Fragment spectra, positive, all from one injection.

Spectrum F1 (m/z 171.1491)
strong (>30%): 171.1491 [precursor] 89.0714 [C3H9N2O+ (loss of C6H10)]
medium (5-30%): 83.0861 [C6H11+ (loss of C3H8N2O)] 72.0450 [C3H6NO+ (loss of C6H13N)]
weak (<5%): 130.1591 100.1125 [C6H14N+ (loss of C3H5NO)] 55.0550
Assignment: Likely formula C9H18N2O ([M+H]+, ion C9H19N2O+). (p = 0.90). tR 12.6 min.
Candidates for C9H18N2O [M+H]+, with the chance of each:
  3-Cyclohexyl-1,1-dimethylurea, CN(C)C(=O)NC1CCCCC1, p=0.28
  none of these, p=0.72

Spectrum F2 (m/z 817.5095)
strong (>30%): 591.4952
medium (5-30%): 817.5058 [precursor] 579.2809 [C25H48NaO11S+] 353.2658 220.7760 220.7630
weak (<5%): 762.5405 748.9285 649.4260 597.5203 590.3884 322.1998 301.7021 157.8758 104.8773 97.9076
Assignment: Tentatively the lipid SQDG 32:0 (C41H78O12S, [M+Na]+). (p = 0.66). tR 12.6 min.

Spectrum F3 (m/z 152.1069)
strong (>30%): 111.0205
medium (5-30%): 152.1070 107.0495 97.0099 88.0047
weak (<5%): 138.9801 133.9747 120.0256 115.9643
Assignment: Ion formula probably C9H14NO+. Much of the strong signal is not assigned to this ion. tR 12.7 min.

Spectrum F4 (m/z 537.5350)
strong (>30%): 282.2788 [C18H36NO+] 281.2949 [C18H37N2+]
medium (5-30%): 537.5353 [precursor] 299.3053 [C18H39N2O+]
weak (<5%): 301.6883
Assignment: [M+H]+ of C34H68N2O2; probably N-[2-(hexadecanoylamino)ethyl]hexadecanamide, CCCCCCCCCCCCCCCC(=O)NCCNC(=O)CCCCCCCCCCCCCCC or a near isomer. Likely class: Fatty Acyls. (p = 0.73). tR 12.7 min.
Candidates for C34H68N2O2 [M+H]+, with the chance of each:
  N-[2-(hexadecanoylamino)ethyl]hexadecanamide, CCCCCCCCCCCCCCCC(=O)NCCNC(=O)CCCCCCCCCCCCCCC, p=0.73
  2-hexyl-N-[2-(2-hexyldecanoylamino)ethyl]decanamide, CCCCCCCCC(CCCCCC)C(=O)NCCNC(=O)C(CCCCCC)CCCCCCCC, p=0.04
  none of these, p=0.23

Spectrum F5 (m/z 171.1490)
strong (>30%): 171.1491 [precursor] 89.0714 [C3H9N2O+ (loss of C6H10)]
medium (5-30%): 83.0861 [C6H11+ (loss of C3H8N2O)] 72.0451 [C3H6NO+ (loss of C6H13N)]
weak (<5%): 130.1591 100.1125 [C6H14N+ (loss of C3H5NO)] 55.0550
Assignment: Likely formula C9H18N2O ([M+H]+, ion C9H19N2O+). (p = 0.90). tR 12.7 min.
Candidates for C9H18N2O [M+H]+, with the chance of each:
  3-Cyclohexyl-1,1-dimethylurea, CN(C)C(=O)NC1CCCCC1, p=0.28
  none of these, p=0.72

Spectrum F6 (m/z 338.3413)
strong (>30%): 338.3414 [precursor]
medium (5-30%): 321.3151 [C22H41O+ (loss of NH3)] 303.3042 [C22H39+ (loss of H2O + NH3)] 256.2633 [C16H34NO+ (loss of C6H10)] 215.8533 149.1324 [C11H17+ (loss of C11H27NO)] 135.1169 [C10H15+] 128.1071 [C7H14NO+] 121.1013 [C9H13+] 114.0916 [C6H12NO+] 111.1171 [C8H15+] 111.0808 [C7H11O+] 109.1015 [C8H13+] 100.0760 [C5H10NO+] 97.1016 [C7H13+] 95.0860 [C7H11+] 83.0861 [C6H11+] 81.0705 [C6H9+] 71.0862 [C5H11+] 69.0706 [C5H9+] 57.0706 [C4H9+] 55.0550 [C4H7+]
weak (<5%): 215.8401 125.0963 [C8H13O+] 123.1170 [C9H15+] 107.0859 [C8H11+] 97.0653 [C6H9O+] 85.1017 [C6H13+]
Assignment: Tentatively the lipid FA 22:1 amide (C22H43NO, [M+H]+). (p = 0.53). tR 12.8 min.

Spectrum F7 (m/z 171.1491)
strong (>30%): 171.1491 [precursor] 89.0714 [C3H9N2O+ (loss of C6H10)]
medium (5-30%): 83.0861 [C6H11+ (loss of C3H8N2O)] 72.0450 [C3H6NO+ (loss of C6H13N)]
weak (<5%): 130.1592 100.1125 [C6H14N+ (loss of C3H5NO)] 55.0551
Assignment: Likely formula C9H18N2O ([M+H]+, ion C9H19N2O+). (p = 0.90). tR 12.8 min.
Candidates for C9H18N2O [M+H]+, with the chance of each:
  3-Cyclohexyl-1,1-dimethylurea, CN(C)C(=O)NC1CCCCC1, p=0.28
  none of these, p=0.72

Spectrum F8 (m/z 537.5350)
strong (>30%): 282.2789 [C18H36NO+] 281.2948 [C18H37N2+]
medium (5-30%): 537.5347 [precursor] 299.3053 [C18H39N2O+]
weak (<5%): 301.7039 301.6835
Assignment: [M+H]+ of C34H68N2O2; probably N-[2-(hexadecanoylamino)ethyl]hexadecanamide, CCCCCCCCCCCCCCCC(=O)NCCNC(=O)CCCCCCCCCCCCCCC or a near isomer. (p = 0.73). tR 12.8 min.
Candidates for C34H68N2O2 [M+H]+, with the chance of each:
  N-[2-(hexadecanoylamino)ethyl]hexadecanamide, CCCCCCCCCCCCCCCC(=O)NCCNC(=O)CCCCCCCCCCCCCCC, p=0.73
  2-hexyl-N-[2-(2-hexyldecanoylamino)ethyl]decanamide, CCCCCCCCC(CCCCCC)C(=O)NCCNC(=O)C(CCCCCC)CCCCCCCC, p=0.04
  none of these, p=0.23

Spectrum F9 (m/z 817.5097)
strong (>30%): 591.4952
medium (5-30%): 817.5085 [precursor] 579.2820 [C25H48NaO11S+] 353.2661 [C19H38NaO4+] 313.2723 301.6859
weak (<5%): 675.0833 611.8529 429.3930 215.2677 158.0684
Assignment: Tentatively the lipid SQDG 32:0 (C41H78O12S, [M+Na]+). (p = 0.68). tR 12.8 min.

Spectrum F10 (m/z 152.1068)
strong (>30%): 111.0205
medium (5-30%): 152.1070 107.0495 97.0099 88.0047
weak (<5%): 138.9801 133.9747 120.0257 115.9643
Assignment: Ion formula probably C9H14NO+. Much of the strong signal is not assigned to this ion. tR 12.8 min.

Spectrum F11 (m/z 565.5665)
strong (>30%): 565.5660 [precursor] 310.3101 [C20H40NO+] 309.3265 [C20H41N2+] 282.2787 [C18H36NO+]
medium (5-30%): 547.0238 327.3369 [C20H43N2O+] 301.7040 301.6826 299.3060 [C18H39N2O+] 282.8583 281.2947 [C18H37N2+]
weak (<5%): 521.2614 435.7627 351.2284 316.9399 128.0897 122.9080 112.0245 95.1187 81.9558 75.9622 66.9863 64.0784
Assignment: [M+H]+ of C36H72N2O2; probably N-[2-(hexadecanoylamino)ethyl]octadecanamide, CCCCCCCCCCCCCCCCCC(=O)NCCNC(=O)CCCCCCCCCCCCCCC or a near isomer. (p = 0.72). tR 12.9 min.
Candidates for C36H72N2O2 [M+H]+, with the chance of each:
  N-[2-(hexadecanoylamino)ethyl]octadecanamide, CCCCCCCCCCCCCCCCCC(=O)NCCNC(=O)CCCCCCCCCCCCCCC, p=0.72
  none of these, p=0.28

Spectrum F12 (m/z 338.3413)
strong (>30%): 338.3414 [precursor]
medium (5-30%): 321.3149 [C22H41O+ (loss of NH3)] 303.3043 [C22H39+ (loss of H2O + NH3)] 256.2633 [C16H34NO+ (loss of C6H10)] 215.8419 149.1325 [C11H17+ (loss of C11H27NO)] 135.1168 [C10H15+] 128.1071 [C7H14NO+] 121.1013 [C9H13+] 114.0916 [C6H12NO+] 111.1171 [C8H15+] 109.1015 [C8H13+] 100.0761 [C5H10NO+] 97.1016 [C7H13+] 97.0652 [C6H9O+] 95.0860 [C7H11+] 85.1017 [C6H13+] 83.0861 [C6H11+] 81.0705 [C6H9+] 71.0862 [C5H11+] 69.0705 [C5H9+] 57.0706 [C4H9+] 55.0550 [C4H7+]
weak (<5%): 125.0961 [C8H13O+] 123.1170 [C9H15+] 111.0807 [C7H11O+] 107.0858 [C8H11+] 67.0549 [C5H7+]
Assignment: Tentatively the lipid FA 22:1 amide (C22H43NO, [M+H]+). (p = 0.58). tR 12.9 min.

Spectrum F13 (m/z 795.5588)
strong (>30%): 795.5591 [precursor] 497.3084 [C25H46NaO8+]
medium (5-30%): 313.2740 [C19H37O3+] 301.6959 301.0896 [C11H18NaO8+] 85.0289 [C4H5O2+]
weak (<5%): 765.4040 221.8050 145.8684 123.1172 91.0396 [C3H7O3+] 83.0859 [C6H11+] 71.9298 61.0291
Assignment: Likely formula C43H80O11 ([M+Na]+, ion C43H80NaO11+). A better scan would help confirm this. (p = 0.79). tR 12.9 min.

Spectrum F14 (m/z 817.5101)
strong (>30%): 591.4954
medium (5-30%): 817.5094 [precursor] 579.2797 353.2658 [C19H38NaO4+] 301.6875
weak (<5%): 756.5535 748.2872 732.8122 672.1522 591.5490 591.5377 589.4780 588.9958 546.3796 515.5908 263.0901 253.8742 154.8731
Assignment: Tentatively the lipid SQDG 32:0 (C41H78O12S, [M+Na]+). (p = 0.66). tR 12.9 min.

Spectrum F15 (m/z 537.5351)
strong (>30%): 282.2789 [C18H36NO+]
medium (5-30%): 537.5342 [precursor] 299.3053 [C18H39N2O+] 281.2949 [C18H37N2+] 221.0276 221.0146
Assignment: [M+H]+ of C34H68N2O2; probably N-[2-(hexadecanoylamino)ethyl]hexadecanamide, CCCCCCCCCCCCCCCC(=O)NCCNC(=O)CCCCCCCCCCCCCCC or a near isomer. Likely class: Fatty Acyls. (p = 0.72). tR 12.9 min.
Candidates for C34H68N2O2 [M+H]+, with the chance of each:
  N-[2-(hexadecanoylamino)ethyl]hexadecanamide, CCCCCCCCCCCCCCCC(=O)NCCNC(=O)CCCCCCCCCCCCCCC, p=0.72
  2-hexyl-N-[2-(2-hexyldecanoylamino)ethyl]decanamide, CCCCCCCCC(CCCCCC)C(=O)NCCNC(=O)C(CCCCCC)CCCCCCCC, p=0.04
  none of these, p=0.24

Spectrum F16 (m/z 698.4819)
strong (>30%): 698.4813 [precursor] 522.4487 [C30H61NNaO4+ (loss of C6H8O6)]
medium (5-30%): 301.6930
weak (<5%): 661.0316 544.9684 486.1285 456.8958 375.6553 370.2162 204.8662 201.2290 124.0681 100.1126 [C6H14N+] 85.0315 58.9702
Assignment: Likely formula C36H69NO10 ([M+Na]+, ion C36H69NNaO10+). Another ion of the same compound would help confirm this. (p = 0.87). tR 12.9 min.

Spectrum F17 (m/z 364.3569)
strong (>30%): 364.3570 [precursor]
medium (5-30%): 301.6945 100.1124 [C6H14N+] 83.0861 [C6H11+]
weak (<5%): 293.7118 282.2792 [C18H36NO+ (loss of C6H10)] 265.1195 213.0920 114.0909 [C6H12NO+] 109.1014 [C8H13+] 97.1015 [C7H13+] 95.0860 [C7H11+] 69.0705 [C5H9+]
Assignment: Ion formula C24H46NO+; adduct and structure open. A better scan would help confirm this. (p = 0.98). tR 13.0 min.

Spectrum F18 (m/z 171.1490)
strong (>30%): 171.1490 [precursor] 89.0714 [C3H9N2O+ (loss of C6H10)]
medium (5-30%): 83.0860 [C6H11+ (loss of C3H8N2O)] 72.0450 [C3H6NO+ (loss of C6H13N)]
weak (<5%): 130.1591 100.1124 [C6H14N+ (loss of C3H5NO)] 55.0550
Assignment: Likely formula C9H18N2O ([M+H]+, ion C9H19N2O+). (p = 0.90). tR 13.0 min.
Candidates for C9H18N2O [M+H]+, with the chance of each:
  3-Cyclohexyl-1,1-dimethylurea, CN(C)C(=O)NC1CCCCC1, p=0.28
  none of these, p=0.72

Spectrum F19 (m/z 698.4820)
strong (>30%): 698.4813 [precursor] 522.4492 [C30H61NNaO4+ (loss of C6H8O6)]
medium (5-30%): 301.6969
weak (<5%): 559.7611 479.1757 397.0248 335.2357 310.1876 283.7846 250.0566 109.8692 80.1129
Assignment: Likely formula C36H69NO10 ([M+Na]+, ion C36H69NNaO10+). Another ion of the same compound would help confirm this. (p = 0.85). tR 13.0 min.

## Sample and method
Organism listed for the study: Synechococcus and Environmental
Instrument: Q-Exactive HF
Preparation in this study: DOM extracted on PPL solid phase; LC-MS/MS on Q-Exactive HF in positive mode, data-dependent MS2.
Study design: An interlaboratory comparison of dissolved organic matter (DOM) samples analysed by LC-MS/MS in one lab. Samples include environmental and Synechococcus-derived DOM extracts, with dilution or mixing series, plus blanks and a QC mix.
Method: Q-Exactive HF, positive mode, MS2
Title: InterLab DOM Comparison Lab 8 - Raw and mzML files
